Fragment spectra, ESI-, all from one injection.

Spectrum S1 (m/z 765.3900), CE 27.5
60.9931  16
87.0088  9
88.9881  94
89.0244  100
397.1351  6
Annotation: By mass alone: 89.0244 C3H5O3-, 87.0088 C3H3O3-.

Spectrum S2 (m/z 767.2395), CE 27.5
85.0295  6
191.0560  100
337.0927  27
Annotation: Best ion formula, uncertain: C35H43O19-. Confidence 0.64.
Peak formulas, by exact mass: 85.0295: C4H5O2-; 191.0560: C7H11O6-; 337.0927: C16H17O8-

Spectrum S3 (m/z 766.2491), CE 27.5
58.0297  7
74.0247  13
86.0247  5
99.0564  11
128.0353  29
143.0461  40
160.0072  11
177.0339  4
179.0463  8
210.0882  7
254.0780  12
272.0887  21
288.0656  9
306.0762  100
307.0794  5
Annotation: By mass alone: 143.0461 C5H7N2O3-, 128.0353 C5H6NO3-, 99.0564 C4H7N2O-, 74.0247 C2H4NO2-, 58.0297 C2H4NO-.

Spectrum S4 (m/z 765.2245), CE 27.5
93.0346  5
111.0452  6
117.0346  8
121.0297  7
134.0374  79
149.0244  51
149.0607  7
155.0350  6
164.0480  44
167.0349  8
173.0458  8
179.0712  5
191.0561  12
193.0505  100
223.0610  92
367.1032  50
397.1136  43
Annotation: Best ion formula, uncertain: C35H41O19-. Confidence 0.75.
Peak formulas, by exact mass: 93.0346: C6H5O-; 111.0452: C6H7O2-; 117.0346: C8H5O-; 121.0297: C7H5O2-; 134.0374: C8H6O2-•; 149.0244: C8H5O3-; 149.0607: C9H9O2-; 155.0350: C7H7O4-; 164.0480: C9H8O3-•; 167.0349: C8H7O4-; 173.0458: C7H9O5-; 179.0712: C10H11O3-; 191.0561: C7H11O6-; 193.0505: C10H9O4-; 223.0610: C11H11O5-; 367.1032: C17H19O9-; 397.1136: C18H21O10-

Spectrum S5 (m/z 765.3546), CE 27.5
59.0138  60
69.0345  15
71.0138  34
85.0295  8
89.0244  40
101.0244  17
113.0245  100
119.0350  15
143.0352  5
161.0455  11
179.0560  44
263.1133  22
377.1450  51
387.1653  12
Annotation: Best ion formula, uncertain: C35H57O18-. Confidence 0.63.
Peak formulas, by exact mass: 59.0138: C2H3O2-; 69.0345: C4H5O-; 71.0138: C3H3O2-; 85.0295: C4H5O2-; 89.0244: C3H5O3-; 101.0244: C4H5O3-; 113.0245: C5H5O3-; 119.0350: C4H7O4-; 143.0352: C6H7O4-; 161.0455: C6H9O5-; 179.0560: C6H11O6-; 263.1133: C11H19O7-; 377.1450: C16H25O10-; 387.1653: C18H27O9-

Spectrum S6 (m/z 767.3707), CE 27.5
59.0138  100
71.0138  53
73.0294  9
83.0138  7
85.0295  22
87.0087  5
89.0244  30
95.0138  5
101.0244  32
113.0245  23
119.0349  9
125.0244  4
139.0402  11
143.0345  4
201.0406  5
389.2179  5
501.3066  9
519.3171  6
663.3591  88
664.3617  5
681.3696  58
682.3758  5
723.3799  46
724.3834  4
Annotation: Best ion formula, uncertain: C35H59O18-. Confidence 0.63.
Peak formulas, by exact mass: 59.0138: C2H3O2-; 71.0138: C3H3O2-; 73.0294: C3H5O2-; 83.0138: C4H3O2-; 85.0295: C4H5O2-; 87.0087: C3H3O3-; 89.0244: C3H5O3-; 95.0138: C5H3O2-; 101.0244: C4H5O3-; 113.0245: C5H5O3-; 119.0349: C4H7O4-; 125.0244: C6H5O3-; 139.0402: C7H7O3-; 143.0345: C6H7O4-; 201.0406: C8H9O6-; 389.2179: C19H33O8-; 501.3066: C26H45O9-; 519.3171: C26H47O10-; 663.3591: C32H55O14-; 681.3696: C32H57O15-; 723.3799: C34H59O16-

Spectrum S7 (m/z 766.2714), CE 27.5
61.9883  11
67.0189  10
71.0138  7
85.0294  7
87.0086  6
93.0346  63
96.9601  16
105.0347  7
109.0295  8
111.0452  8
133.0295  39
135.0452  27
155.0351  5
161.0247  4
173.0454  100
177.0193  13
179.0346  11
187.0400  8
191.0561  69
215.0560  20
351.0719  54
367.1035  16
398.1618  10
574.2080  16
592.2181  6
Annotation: By mass alone: 111.0452 C6H7O2-, 109.0295 C6H5O2-, 93.0346 C6H5O-, 87.0086 C3H3O3-, 85.0294 C4H5O2-, 71.0138 C3H3O2-, 67.0189 C4H3O-.

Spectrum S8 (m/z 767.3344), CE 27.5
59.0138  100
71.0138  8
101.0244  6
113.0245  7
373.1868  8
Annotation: Best ion formula, uncertain: C34H55O19-. Confidence 0.64.
Peak formulas, by exact mass: 59.0138: C2H3O2-; 71.0138: C3H3O2-; 101.0244: C4H5O3-; 113.0245: C5H5O3-; 373.1868: C18H29O8-

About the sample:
Organism listed for the study: Stemona japonica
MS platform: Q Exactive
Data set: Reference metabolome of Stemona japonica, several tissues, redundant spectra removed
